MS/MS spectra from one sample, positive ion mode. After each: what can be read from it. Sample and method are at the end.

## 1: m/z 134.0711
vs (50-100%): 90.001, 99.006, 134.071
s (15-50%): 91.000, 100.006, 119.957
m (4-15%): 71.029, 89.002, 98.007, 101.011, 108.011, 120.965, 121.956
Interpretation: Composition C7H8N3+; not identified further. This scan alone may not settle the call. Some main peaks are unassigned, so the spectrum may be mixed. tR 7.9 min.

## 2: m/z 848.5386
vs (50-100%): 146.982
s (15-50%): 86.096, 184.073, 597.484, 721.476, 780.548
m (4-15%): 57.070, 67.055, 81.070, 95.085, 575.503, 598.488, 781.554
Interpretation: No confident formula. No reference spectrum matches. tR 7.9 min.

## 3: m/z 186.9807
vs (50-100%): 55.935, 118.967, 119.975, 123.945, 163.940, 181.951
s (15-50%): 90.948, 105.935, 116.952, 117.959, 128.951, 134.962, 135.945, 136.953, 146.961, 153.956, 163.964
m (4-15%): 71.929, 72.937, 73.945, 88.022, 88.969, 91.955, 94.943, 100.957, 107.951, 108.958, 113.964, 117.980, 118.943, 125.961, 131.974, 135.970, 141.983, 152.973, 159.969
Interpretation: Reads as inorganic or metal-containing ion. Confidence 0.80. tR 8.0 min.

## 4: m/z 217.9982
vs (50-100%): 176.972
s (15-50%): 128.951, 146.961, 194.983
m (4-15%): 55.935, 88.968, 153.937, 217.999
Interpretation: Reads as inorganic or metal-containing ion. Confidence 0.80. tR 8.0 min.

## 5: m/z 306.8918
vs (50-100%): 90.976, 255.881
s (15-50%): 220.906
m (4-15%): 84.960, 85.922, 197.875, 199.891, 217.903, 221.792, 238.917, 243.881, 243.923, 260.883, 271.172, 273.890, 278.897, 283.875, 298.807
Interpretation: Reads as inorganic or metal-containing ion. Confidence 0.80. tR 8.0 min.

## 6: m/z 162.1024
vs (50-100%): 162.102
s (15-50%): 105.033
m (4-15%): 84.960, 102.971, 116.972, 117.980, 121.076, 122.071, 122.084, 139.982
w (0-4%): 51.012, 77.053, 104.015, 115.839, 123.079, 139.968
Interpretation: Likely formula C9H11N3 ([M+H]+, ion C9H12N3+). This scan alone may not settle the call. Confidence 0.81. tR 8.0 min.
Ranked candidates for C9H11N3 [M+H]+: 5-(cyclopenten-1-yl)pyridazin-4-amine, Nc1cnncc1C1=CCCC1: 8%; 7-ethenyl-2-methyl-2,3-dihydroimidazo[1,2-a]pyrimidine, C=CC1=NC2=NC(C)CN2C=C1: 5%; CC12CNc3ncccc3N1C2: 5%; not listed: 82%
Assigned peaks: 121.076 C7H9N2+ (loss of C2H3N); 122.071 C6H8N3+ (loss of C3H4); 162.102 C9H12N3+ precursor

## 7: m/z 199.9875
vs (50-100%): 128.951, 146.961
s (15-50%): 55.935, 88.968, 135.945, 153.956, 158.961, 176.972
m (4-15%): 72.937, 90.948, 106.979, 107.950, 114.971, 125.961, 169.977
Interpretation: Reads as inorganic or metal-containing ion. Confidence 0.80. tR 8.0 min.

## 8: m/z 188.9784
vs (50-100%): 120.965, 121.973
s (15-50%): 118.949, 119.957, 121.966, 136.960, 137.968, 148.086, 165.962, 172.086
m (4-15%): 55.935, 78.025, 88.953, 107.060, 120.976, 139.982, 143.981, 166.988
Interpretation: Reads as inorganic or metal-containing ion. Confidence 0.80. tR 8.0 min.

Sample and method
Source: Homo sapiens
Mass spectrometer: Q Exactive
Sample: method: Luna 1.6 um C18 PS; dose: dilution factor 625; material: serum (NIST SRM 1950); extract: 80% ethanol
Project: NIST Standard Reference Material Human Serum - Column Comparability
